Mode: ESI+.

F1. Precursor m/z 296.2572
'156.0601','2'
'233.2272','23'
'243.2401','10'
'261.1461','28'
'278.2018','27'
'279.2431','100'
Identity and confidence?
The ion is C18H34NO2+. This scan alone may not settle the call. Much of the strong signal is not assigned to this ion. Eluted at 843 s.

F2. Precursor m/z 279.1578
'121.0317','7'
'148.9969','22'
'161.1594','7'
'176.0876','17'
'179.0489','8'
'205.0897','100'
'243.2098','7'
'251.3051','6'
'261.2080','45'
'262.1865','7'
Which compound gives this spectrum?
The ion is C16H23O4+. This scan alone may not settle the call. Much of the strong signal is not assigned to this ion. Eluted at 827 s.

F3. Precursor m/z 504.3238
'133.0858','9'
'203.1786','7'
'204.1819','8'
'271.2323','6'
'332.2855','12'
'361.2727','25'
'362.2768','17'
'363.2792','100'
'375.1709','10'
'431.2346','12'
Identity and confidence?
Fragments with one fitting formula: 133.0858 C6H13O3+. Eluted at 980 s.

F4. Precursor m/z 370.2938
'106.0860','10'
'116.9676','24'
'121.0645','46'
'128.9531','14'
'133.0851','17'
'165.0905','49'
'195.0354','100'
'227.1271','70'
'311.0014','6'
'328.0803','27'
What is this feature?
C21H40NO4+; most likely C21H36O4 as [M+NH4]+. No structure assigned. Eluted at 1044 s.
Annotated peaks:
227.1271 C12H19O4+ (C9H21N lost)
165.0905 C10H13O2+
121.0645 C8H9O+

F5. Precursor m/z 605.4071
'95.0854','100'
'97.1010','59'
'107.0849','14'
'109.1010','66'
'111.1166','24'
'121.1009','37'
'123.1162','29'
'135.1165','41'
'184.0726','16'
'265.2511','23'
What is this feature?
Fragments with one fitting formula: 135.1165 C10H15+, 123.1162 C9H15+, 121.1009 C9H13+, 111.1166 C8H15+, 109.1010 C8H13+, 107.0849 C8H11+, 97.1010 C7H13+, 95.0854 C7H11+. Candidate ion formulas, none certain: C32H61O8S+ (86% of fragment height). Eluted at 943 s.

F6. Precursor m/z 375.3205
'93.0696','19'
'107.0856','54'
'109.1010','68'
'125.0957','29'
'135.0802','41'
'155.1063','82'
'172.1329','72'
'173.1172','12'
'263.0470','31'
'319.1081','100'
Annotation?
Fragments with one fitting formula: 173.1172 C9H17O3+, 172.1329 C9H18NO2+, 155.1063 C9H15O2+, 135.0802 C9H11O+, 109.1010 C8H13+, 107.0856 C8H11+, 93.0696 C7H9+. Eluted at 1047 s.

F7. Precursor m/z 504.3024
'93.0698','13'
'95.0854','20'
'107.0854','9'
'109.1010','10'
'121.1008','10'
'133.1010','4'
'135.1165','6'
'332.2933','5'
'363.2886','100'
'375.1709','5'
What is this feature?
Best ion formula, uncertain: C23H48NNaO7P+. This scan alone may not settle the call. Eluted at 1050 s.
Annotated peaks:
135.1165 C10H15+
121.1008 C9H13+
109.1010 C8H13+
107.0854 C8H11+
95.0854 C7H11+
93.0698 C7H9+

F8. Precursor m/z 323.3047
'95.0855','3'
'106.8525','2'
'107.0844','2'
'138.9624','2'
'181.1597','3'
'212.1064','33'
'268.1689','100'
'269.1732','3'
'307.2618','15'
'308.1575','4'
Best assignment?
The ion is C20H39N2O+. This scan alone may not settle the call. Much of the strong signal is not assigned to this ion. Eluted at 1064 s.

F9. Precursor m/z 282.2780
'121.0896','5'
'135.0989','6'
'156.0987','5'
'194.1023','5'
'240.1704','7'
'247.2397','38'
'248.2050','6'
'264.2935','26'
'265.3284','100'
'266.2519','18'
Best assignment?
Best ion formula, uncertain: C18H36NO+. Much of the strong signal is not assigned to this ion. Eluted at 896 s.

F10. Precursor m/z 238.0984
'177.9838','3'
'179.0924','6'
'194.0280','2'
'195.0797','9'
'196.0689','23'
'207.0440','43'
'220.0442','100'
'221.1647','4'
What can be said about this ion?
The ion is C13H17ClNO+. This scan alone may not settle the call. Much of the strong signal is not assigned to this ion. Eluted at 1010 s.

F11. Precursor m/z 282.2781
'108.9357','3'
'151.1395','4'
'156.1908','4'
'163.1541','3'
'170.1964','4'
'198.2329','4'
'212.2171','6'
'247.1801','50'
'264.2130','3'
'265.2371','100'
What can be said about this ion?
The ion is C18H36NO+. This scan alone may not settle the call. Much of the strong signal is not assigned to this ion. Eluted at 964 s.

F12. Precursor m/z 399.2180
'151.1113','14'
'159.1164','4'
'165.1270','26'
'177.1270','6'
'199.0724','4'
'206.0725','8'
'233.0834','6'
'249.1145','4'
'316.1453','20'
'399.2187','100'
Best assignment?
Fragments with one fitting formula: 159.1164 C12H15+, 151.1113 C10H15O+. Candidate ion formulas, none certain: C24H32ClN2O+ (93% of fragment height); C25H27N4O+ (93% of fragment height). Eluted at 966 s.

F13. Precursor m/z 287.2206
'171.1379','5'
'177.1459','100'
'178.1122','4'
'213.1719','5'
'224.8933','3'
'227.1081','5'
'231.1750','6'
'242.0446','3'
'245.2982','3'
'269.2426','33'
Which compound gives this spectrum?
Best ion formula, uncertain: C16H31O4+. This ion alone may not settle the call. Much of the strong signal is not assigned to this ion. Eluted at 1036 s.

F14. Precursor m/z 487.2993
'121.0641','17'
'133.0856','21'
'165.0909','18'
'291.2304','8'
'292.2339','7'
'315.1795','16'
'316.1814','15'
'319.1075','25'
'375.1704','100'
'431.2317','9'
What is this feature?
Fragments with one fitting formula: 133.0856 C6H13O3+. Often a marker: 133.0856 (polyethylene glycol unit); isomers are possible. Eluted at 984 s.

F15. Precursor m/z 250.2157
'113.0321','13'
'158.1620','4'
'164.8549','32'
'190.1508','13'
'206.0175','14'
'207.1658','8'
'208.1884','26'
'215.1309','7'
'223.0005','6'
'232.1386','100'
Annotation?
Best ion formula, uncertain: C16H28NO+. This scan alone may not settle the call. Much of the strong signal is not assigned to this ion. Eluted at 1052 s.

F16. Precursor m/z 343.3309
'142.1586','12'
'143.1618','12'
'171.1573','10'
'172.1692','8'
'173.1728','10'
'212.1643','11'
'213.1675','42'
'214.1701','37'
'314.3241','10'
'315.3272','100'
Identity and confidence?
Best ion formula, uncertain: C20H43N2O2+. This scan alone may not settle the call. Eluted at 1006 s.

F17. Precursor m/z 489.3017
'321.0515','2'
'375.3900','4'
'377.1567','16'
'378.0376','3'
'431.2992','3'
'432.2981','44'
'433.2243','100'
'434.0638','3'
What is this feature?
Best ion formula, uncertain: C29H44O4P+. What was isolated is the M+2 isotope of that ion. Eluted at 807 s.

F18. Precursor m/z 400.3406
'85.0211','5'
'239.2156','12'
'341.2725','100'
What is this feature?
The ion is C23H46NO4+. Much of the strong signal is not assigned to this ion. Eluted at 1031 s.

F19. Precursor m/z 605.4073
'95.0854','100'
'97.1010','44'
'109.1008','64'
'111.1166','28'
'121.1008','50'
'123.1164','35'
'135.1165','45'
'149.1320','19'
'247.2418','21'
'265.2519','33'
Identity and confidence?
Fragments with one fitting formula: 149.1320 C11H17+, 135.1165 C10H15+, 123.1164 C9H15+, 121.1008 C9H13+, 111.1166 C8H15+, 109.1008 C8H13+, 97.1010 C7H13+, 95.0854 C7H11+. Eluted at 809 s.

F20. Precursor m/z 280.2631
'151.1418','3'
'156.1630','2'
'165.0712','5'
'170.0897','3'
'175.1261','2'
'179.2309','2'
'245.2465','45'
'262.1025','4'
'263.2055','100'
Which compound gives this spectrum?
Best ion formula, uncertain: C18H34NO+. This scan alone may not settle the call. Much of the strong signal is not assigned to this ion. Eluted at 1108 s.

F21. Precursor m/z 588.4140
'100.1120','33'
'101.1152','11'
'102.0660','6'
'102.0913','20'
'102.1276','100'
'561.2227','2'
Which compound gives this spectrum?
Fragments with one fitting formula: 102.1276 C6H16N+, 102.0913 C5H12NO+, 102.0660 C3H8N3O+, 100.1120 C6H14N+. Candidate ion formulas, none certain: C37H54N3O3+ (78% of fragment height). Eluted at 926 s.

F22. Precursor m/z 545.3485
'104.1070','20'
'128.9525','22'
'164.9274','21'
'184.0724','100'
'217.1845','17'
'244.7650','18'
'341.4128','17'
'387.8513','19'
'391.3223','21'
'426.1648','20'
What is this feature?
Best ion formula, uncertain: C31H50N2O4P+. This ion alone may not settle the call. Eluted at 996 s.

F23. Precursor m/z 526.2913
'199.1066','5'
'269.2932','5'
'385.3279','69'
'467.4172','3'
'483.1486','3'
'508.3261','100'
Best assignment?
The ion is C27H45NO7P+. This scan alone may not settle the call. Eluted at 935 s.

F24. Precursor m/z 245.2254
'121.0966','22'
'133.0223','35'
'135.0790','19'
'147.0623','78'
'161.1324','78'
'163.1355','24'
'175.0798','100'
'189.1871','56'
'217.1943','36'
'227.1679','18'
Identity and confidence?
The ion is C18H29+. This scan alone may not settle the call. Much of the strong signal is not assigned to this ion. Eluted at 960 s.

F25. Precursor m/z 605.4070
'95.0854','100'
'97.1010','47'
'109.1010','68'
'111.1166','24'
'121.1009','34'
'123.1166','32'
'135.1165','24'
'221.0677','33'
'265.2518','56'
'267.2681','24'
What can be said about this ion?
Fragments with one fitting formula: 135.1165 C10H15+, 123.1166 C9H15+, 121.1009 C9H13+, 111.1166 C8H15+, 109.1010 C8H13+, 97.1010 C7H13+, 95.0854 C7H11+. Eluted at 873 s.

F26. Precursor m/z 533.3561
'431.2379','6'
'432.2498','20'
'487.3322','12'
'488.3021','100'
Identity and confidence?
Candidate ion formulas, none certain: C30H49N2O6+ (67% of fragment height). Eluted at 842 s.

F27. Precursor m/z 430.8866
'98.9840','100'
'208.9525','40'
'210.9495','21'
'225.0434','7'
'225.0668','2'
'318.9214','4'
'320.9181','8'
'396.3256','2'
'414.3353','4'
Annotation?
Likely inorganic or metal-containing ion. Eluted at 1042 s.

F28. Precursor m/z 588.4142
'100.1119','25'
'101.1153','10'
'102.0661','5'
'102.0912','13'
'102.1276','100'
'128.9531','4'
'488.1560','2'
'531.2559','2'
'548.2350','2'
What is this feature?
Fragments with one fitting formula: 102.1276 C6H16N+, 102.0912 C5H12NO+, 102.0661 C3H8N3O+, 100.1119 C6H14N+. Eluted at 830 s.

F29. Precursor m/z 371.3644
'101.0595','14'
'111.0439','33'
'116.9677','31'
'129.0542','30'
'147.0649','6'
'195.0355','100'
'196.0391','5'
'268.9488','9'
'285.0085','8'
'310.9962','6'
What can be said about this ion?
Fragments with one fitting formula: 111.0439 C6H7O2+, 101.0595 C5H9O2+. Eluted at 981 s.

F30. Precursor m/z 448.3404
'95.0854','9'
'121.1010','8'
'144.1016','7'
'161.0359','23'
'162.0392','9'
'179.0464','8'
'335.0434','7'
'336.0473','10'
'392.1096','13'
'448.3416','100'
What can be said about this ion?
Best ion formula, uncertain: C27H46NO4+. Eluted at 884 s.

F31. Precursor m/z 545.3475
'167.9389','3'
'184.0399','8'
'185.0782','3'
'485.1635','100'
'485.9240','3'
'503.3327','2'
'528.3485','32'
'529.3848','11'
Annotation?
Best ion formula, uncertain: C31H50N2O4P+. This ion alone may not settle the call. Much of the strong signal is not assigned to this ion. Eluted at 916 s.

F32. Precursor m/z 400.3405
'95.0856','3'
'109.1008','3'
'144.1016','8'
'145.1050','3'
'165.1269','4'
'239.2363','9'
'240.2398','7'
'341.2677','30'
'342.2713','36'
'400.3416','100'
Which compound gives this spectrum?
The ion is C23H46NO4+. Eluted at 1024 s.
Annotated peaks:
400.3416 C23H46NO4+ (precursor)
341.2677 C20H37O4+ (C3H9N lost)
239.2363 C16H31O+ (C7H15NO3 lost)
165.1269 C11H17O+
144.1016 C7H14NO2+
109.1008 C8H13+
95.0856 C7H11+

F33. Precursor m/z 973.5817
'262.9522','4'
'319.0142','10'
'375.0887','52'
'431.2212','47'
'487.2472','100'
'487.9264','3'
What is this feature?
Best ion formula, uncertain: C58H87O8P2+. This scan alone may not settle the call. Eluted at 930 s.
Annotated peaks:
487.2472 C31H35O5+
431.2212 C28H31O4+
375.0887 C19H21O4P2+
Candidates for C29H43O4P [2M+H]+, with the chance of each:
CC(C)(C)c1cc2c(c(C(C)(C)C)c1)OP(=O)(O)Oc1c(cc(C(C)(C)C)cc1C(C)(C)C)C2: 30%
none of these: 70%

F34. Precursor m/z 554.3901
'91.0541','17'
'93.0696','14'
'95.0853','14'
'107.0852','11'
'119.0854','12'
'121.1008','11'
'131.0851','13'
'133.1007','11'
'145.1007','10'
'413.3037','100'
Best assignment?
Fragments with one fitting formula: 145.1007 C11H13+, 133.1007 C10H13+, 131.0851 C10H11+, 121.1008 C9H13+, 119.0854 C9H11+, 107.0852 C8H11+, 95.0853 C7H11+, 93.0696 C7H9+, 91.0541 C7H7+. Often a marker: 91.0541 (benzyl or tropylium); isomers are possible. Eluted at 1086 s.

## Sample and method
Sample origin: Mus musculus
MS platform: LTQ Orbitrap Velos
Preparation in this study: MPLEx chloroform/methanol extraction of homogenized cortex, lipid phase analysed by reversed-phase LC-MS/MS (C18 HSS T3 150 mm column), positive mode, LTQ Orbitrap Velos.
Strain: C57BL/6J
Extract: MPLEx chloroform/methanol, lipid phase
Method: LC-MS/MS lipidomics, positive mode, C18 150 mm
Material: brain cortex
Treatment: wild-type West Nile virus
Time: 1 days
Title: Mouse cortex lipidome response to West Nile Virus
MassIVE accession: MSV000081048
